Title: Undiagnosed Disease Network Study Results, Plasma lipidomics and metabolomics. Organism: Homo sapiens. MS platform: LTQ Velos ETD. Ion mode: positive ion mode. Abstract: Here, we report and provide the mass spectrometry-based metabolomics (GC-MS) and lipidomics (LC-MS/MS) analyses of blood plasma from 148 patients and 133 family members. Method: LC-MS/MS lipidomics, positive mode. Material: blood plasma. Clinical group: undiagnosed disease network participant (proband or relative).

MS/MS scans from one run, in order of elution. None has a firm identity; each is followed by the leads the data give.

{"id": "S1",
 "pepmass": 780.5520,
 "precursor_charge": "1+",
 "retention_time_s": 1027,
 "data": [[183.9637, 100, "C2H3NO7P+"], [596.3879, 8], [597.4885, 3], [719.5129, 6], [720.3770, 48], [721.3847, 21]]}
-> Probably PC 36:5, C44H78NO8P, as [M+H]+.

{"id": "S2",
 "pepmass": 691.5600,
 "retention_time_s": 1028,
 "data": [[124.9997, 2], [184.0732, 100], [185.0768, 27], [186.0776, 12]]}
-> Reads as inorganic or metal-containing ion. This scan alone may not settle the call.

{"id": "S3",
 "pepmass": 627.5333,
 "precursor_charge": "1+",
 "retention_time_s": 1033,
 "data": [[91.0540, 19, "C7H7+"], [93.0696, 12, "C7H9+"], [95.0853, 32, "C7H11+"], [97.0645, 3], [97.1009, 10, "C7H13+"], [105.0697, 16, "C8H9+"], [107.0854, 7, "C8H11+"], [109.1010, 18, "C8H13+"], [111.1167, 6, "C8H15+"], [117.0697, 6, "C9H9+"], [119.0855, 22, "C9H11+"], [121.1011, 8, "C9H13+"], [123.0807, 3], [123.1169, 10, "C9H15+"], [129.0699, 4], [131.0856, 9, "C10H11+"], [133.1013, 19, "C10H13+"], [135.1168, 5, "C10H15+"], [137.1327, 4], [143.0854, 3], [145.1012, 7, "C11H13+"], [147.1167, 9, "C11H15+"], [157.1013, 4, "C12H13+"], [159.1168, 4], [161.1325, 4, "C12H17+"], [171.1171, 5, "C13H15+"], [175.1480, 4, "C13H19+"], [185.1326, 4], [189.1637, 3], [201.1632, 2], [203.1796, 19, "C15H23+"], [267.2680, 6, "C18H35O+"], [269.2271, 4, "C20H29+"], [341.3047, 100, "C21H41O3+"], [395.3153, 11, "C24H43O4+"], [627.5344, 44, "precursor"]]}
-> Ion formula probably C41H71O4+.

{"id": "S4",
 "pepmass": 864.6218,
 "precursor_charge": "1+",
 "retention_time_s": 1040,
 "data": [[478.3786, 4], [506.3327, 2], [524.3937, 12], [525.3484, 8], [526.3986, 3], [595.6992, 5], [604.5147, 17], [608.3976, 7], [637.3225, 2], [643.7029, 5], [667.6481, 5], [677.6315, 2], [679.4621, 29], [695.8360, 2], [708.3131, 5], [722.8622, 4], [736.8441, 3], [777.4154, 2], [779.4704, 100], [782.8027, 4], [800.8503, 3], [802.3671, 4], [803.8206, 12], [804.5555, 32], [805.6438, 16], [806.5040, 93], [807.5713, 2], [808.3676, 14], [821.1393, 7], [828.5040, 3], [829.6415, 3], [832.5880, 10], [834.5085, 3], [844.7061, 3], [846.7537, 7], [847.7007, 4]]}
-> Ion formula probably C46H90NO11S+. This scan alone may not settle the call. Much of the strong signal is not assigned to this ion.

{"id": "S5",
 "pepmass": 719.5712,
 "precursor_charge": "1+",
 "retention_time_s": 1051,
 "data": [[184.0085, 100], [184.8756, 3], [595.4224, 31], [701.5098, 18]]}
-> Ion formula probably C39H80N2O7P+. This scan alone may not settle the call.

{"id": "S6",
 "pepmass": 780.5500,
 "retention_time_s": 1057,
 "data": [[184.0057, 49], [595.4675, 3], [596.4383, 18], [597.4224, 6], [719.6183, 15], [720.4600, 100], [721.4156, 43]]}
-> Ion formula probably C44H79NO8P+. Much of the strong signal is not assigned to this ion.

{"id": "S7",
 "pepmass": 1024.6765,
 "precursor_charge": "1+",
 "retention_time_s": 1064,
 "data": [[264.2118, 5], [282.2713, 2], [502.3450, 2], [519.3856, 2], [520.5505, 48], [538.5540, 11], [670.6378, 4], [682.5255, 10, "C39H72NO8+"], [700.4622, 11, "C37H66NO11+"], [844.5705, 27, "C49H80O11+•"], [862.1104, 9], [862.7399, 15], [878.8727, 2], [903.4161, 3], [1006.0510, 7], [1006.6705, 100, "C52H96NO17+ loss of H2O"], [1007.4944, 4]]}
-> Ion formula probably C52H98NO18+. This scan alone may not settle the call.

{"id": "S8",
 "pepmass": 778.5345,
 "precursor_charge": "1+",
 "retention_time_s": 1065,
 "data": [[146.9819, 83, "C2H5NaO4P+"], [184.0734, 8], [463.2227, 4, "C23H37NaO6P+"], [573.4882, 44, "C37H65O4+"], [595.4704, 100], [719.4625, 28, "C39H69NaO8P+ loss of C3H9N"], [778.5372, 9, "precursor"]]}
-> Ion formula probably C42H78NNaO8P+. Likely class: Glycerophospholipids.

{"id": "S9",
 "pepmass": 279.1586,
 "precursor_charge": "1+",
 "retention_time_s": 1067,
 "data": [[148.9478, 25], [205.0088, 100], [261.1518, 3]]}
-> Ion formula probably C16H23O4+. Much of the strong signal is not assigned to this ion.

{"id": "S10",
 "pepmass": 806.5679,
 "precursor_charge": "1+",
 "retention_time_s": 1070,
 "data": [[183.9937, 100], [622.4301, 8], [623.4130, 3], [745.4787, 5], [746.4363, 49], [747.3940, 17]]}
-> C46H81NO8P+; most likely C46H80NO8P as [M+H]+. No structure assigned. Likely class: Glycerophospholipids. This scan alone may not settle the call.

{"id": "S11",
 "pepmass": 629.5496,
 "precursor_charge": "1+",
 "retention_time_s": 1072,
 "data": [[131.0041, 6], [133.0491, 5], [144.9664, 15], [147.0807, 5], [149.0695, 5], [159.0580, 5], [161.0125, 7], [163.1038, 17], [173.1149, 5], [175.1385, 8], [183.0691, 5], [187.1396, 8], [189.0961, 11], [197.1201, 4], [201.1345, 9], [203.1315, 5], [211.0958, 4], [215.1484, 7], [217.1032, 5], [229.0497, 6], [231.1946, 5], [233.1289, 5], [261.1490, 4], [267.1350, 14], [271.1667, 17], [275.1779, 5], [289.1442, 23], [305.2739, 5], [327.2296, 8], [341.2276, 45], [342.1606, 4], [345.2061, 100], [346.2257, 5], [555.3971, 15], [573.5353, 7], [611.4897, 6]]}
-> Ion formula probably C41H73O4+.

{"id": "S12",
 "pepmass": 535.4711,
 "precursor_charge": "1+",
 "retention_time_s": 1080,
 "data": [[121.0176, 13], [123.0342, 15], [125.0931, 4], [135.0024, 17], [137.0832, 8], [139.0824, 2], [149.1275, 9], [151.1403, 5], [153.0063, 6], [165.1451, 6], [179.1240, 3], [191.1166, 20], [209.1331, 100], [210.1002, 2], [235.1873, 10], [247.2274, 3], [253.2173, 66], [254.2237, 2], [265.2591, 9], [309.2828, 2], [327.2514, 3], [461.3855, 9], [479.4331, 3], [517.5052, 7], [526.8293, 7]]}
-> Ion formula probably C34H63O4+.

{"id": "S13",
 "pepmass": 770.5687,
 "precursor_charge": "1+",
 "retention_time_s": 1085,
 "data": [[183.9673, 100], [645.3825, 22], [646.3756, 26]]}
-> Ion formula probably C43H81NO8P+. Much of the strong signal is not assigned to this ion.

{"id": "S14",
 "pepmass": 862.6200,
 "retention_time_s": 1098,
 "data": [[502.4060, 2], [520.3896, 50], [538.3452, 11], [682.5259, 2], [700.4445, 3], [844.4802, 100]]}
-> Ion formula probably C46H88NO13+. This scan alone may not settle the call. Much of the strong signal is not assigned to this ion.

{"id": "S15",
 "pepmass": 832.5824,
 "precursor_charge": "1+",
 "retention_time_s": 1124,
 "data": [[184.0289, 100, "C8H9O3P+•"], [550.3072, 3], [648.6725, 3], [649.6210, 4], [772.5042, 12, "C45H73O8P+•"], [773.4918, 21]]}
-> Ion formula probably C48H83NO8P+. This scan alone may not settle the call.

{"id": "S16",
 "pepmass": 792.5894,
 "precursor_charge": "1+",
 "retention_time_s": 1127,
 "data": [[183.9953, 100], [605.6442, 5], [606.5414, 11], [607.5245, 28, "C45H67+ loss of CH16NO7P"], [650.4926, 6, "C38H69NO5P+ loss of C8H14O2"], [651.4711, 9], [733.4972, 4]]}
-> Tentatively the lipid PC 38:4 (C46H84NO8P, [M+H-H2O]+). This scan alone may not settle the call.
